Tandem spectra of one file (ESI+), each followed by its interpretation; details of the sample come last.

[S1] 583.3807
big peaks (above 40% of base peak): 169.134 [C9H17N2O+] 197.128 [C10H17N2O2+] 296.197 [C15H26N3O3+]
mid-size peaks (10-40%): 86.096 [C5H12N+] 213.159 [C11H21N2O2+] 325.071 381.287 396.107 409.281 [C21H37N4O4+] 565.166
Call: Best ion formula, uncertain: C28H51N6O7+. Retention 4.0 min.
Ranked candidates for C28H50N6O7 [M+H]+: CC(C)CC(NC(=O)CN)C(=O)N1CCCC1C(=O)NC(C(=O)NC(C(=O)NC(C(=O)O)C(C)C)C(C)C)C(C)C (in silico) (14%) | CCCC(NC(=O)C(NC(=O)C1CCCN1C(=O)C(NC(=O)C(CCCCN)NC=O)C(C)CC)C(C)C)C(=O)O (in silico) (3%) | something else (83%)

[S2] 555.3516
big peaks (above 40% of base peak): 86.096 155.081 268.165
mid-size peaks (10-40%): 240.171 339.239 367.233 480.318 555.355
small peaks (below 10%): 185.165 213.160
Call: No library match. No formula scored well. Mass differences fit C2H5NO2 to 480.318. Small ions: 86.096 C5H12N+. Retention 4.0 min.

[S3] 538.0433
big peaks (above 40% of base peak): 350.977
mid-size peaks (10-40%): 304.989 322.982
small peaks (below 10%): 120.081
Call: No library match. Candidate ion formulas, none certain: C25H16NO11S+ (score 0.08, explains 100%). Retention 4.0 min.

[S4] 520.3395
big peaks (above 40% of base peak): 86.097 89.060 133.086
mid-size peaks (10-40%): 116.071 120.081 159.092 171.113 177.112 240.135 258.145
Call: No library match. No formula scored well. Small ions: 159.092 C10H11N2+, 120.081 C8H10N+, 116.071 C5H10NO2+, 89.060 C4H9O2+, 86.097 C5H12N+. Retention 3.9 min.

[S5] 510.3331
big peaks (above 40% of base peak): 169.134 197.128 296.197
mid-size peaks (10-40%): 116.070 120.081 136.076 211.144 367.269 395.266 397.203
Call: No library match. No formula scored well. Small ions: 120.081 C8H10N+, 116.070 C5H10NO2+. Retention 3.8 min.

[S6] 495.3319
big peaks (above 40% of base peak): 110.071 [C5H8N3+] 223.155 [C11H19N4O+] 251.150 [C12H19N4O2+]
mid-size peaks (10-40%): 86.097 [C5H12N+] 120.081 [C8H10N+] 136.076 [C8H10NO+] 178.134 [C10H16N3+] 187.144 [C9H19N2O2+] 346.224 [C18H28N5O2+] 495.330 [precursor]
Call: Likely formula C24H42N6O5 ([M+H]+, ion C24H43N6O5+). Retention 3.9 min.

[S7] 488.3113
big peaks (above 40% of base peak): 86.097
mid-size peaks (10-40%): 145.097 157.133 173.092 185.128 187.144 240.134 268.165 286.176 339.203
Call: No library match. Candidate ion formulas, none certain: C27H42N3O5+ (score 0.62, explains 92%). The first would be C27H41N3O5 as [M+H]+. Assuming C27H42N3O5+: main product ions: 286.176 C13H24N3O4+, 268.165 C13H22N3O3+, 240.134 C11H18N3O3+, 187.144 C9H19N2O2+, 185.128 C9H17N2O2+, 173.092 C7H13N2O3+, 157.133 C8H17N2O+, 145.097 C6H13N2O2+, 86.097 C5H12N+. Retention 3.8 min.

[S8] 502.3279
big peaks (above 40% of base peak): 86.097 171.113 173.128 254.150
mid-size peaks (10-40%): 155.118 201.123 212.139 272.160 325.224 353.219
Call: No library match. Candidate ion formulas, none certain: C28H44N3O5+ (score 0.24, explains 92%). Small ions: 86.097 C5H12N+. Retention 3.9 min.

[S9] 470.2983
big peaks (above 40% of base peak): 86.097 [C5H12N+] 141.102 [C7H13N2O+] 169.097 [C8H13N2O2+] 183.149 [C10H19N2O+] 187.107 [C8H15N2O3+] 470.296 [precursor]
mid-size peaks (10-40%): 143.118 [C7H15N2O+] 211.144 [C11H19N2O2+] 282.181 [C14H24N3O3+] 300.192 [C14H26N3O4+]
Call: Best ion formula, uncertain: C22H40N5O6+. Retention 3.9 min.

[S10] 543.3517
big peaks (above 40% of base peak): 86.097 [C5H12N+]
mid-size peaks (10-40%): 130.050 [C5H8NO3+] 147.076 [C5H11N2O3+] 171.113 [C8H15N2O2+] 260.161 [C11H22N3O4+] 284.197 [C14H26N3O3+]
small peaks (below 10%): 239.176 [C13H23N2O2+] 369.287 [C19H37N4O3+] 397.280 [C20H37N4O4+] 543.351 [precursor]
Call: Likely formula C25H46N6O7 ([M+H]+, ion C25H47N6O7+). Retention 4.0 min.

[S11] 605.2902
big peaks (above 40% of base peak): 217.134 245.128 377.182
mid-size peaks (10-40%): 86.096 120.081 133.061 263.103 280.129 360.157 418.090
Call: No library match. No formula scored well. Small ions: 120.081 C8H10N+, 86.096 C5H12N+. Retention 3.9 min.

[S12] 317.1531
big peaks (above 40% of base peak): 317.153 [precursor]
mid-size peaks (10-40%): 86.097 [C5H12N+] 120.081 [C8H10N+] 156.102 [C8H14NO2+] 159.058 [C6H11N2OS+] 175.054 [C6H11N2O2S+]
small peaks (below 10%): 138.091 [C8H12NO+] 166.086 [C9H12NO2+] 198.112 [C10H16NO3+] 201.069 [C8H13N2O2S+]
Call: Best ion formula, uncertain: C14H25N2O4S+. Retention 3.9 min.

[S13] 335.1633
big peaks (above 40% of base peak): 114.055 [C5H8NO2+] 191.085 [C7H15N2O2S+]
mid-size peaks (10-40%): 103.021 [C4H7OS+] 120.048 [C4H10NOS+] 149.074 [C5H13N2OS+] 317.153 [C14H25N2O4S+]
small peaks (below 10%): 114.038 [C5H8NS+] 132.048 [C5H10NOS+] 159.059 [C6H11N2OS+] 174.058 [C7H12NO2S+]
Call: Best ion formula, uncertain: C14H27N2O5S+. Another ion of the same compound would help confirm this. Retention 3.9 min.

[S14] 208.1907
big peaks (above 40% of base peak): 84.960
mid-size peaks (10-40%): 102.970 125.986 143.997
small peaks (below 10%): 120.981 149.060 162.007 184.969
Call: Best ion formula, uncertain: C10H26NO3+. The call may need more than this one scan. Much of the strong signal is not assigned to this ion. Retention 4.0 min.

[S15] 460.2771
big peaks (above 40% of base peak): 86.096 [C5H12N+]
mid-size peaks (10-40%): 159.077 [C6H11N2O3+] 171.113 [C8H15N2O2+] 189.124 [C8H17N2O3+] 272.161 [C12H22N3O4+]
small peaks (below 10%): 143.118 [C7H15N2O+] 297.088 302.208 [C14H28N3O4+] 329.181 [C14H25N4O5+] 460.275 [precursor]
Call: Best ion formula, uncertain: C20H38N5O7+. Retention 4.0 min.

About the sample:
Source: Escherichia coli
Mass spectrometer: Q Exactive
Preparation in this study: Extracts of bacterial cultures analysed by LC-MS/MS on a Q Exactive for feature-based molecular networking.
Run details: strain: Nissle
Data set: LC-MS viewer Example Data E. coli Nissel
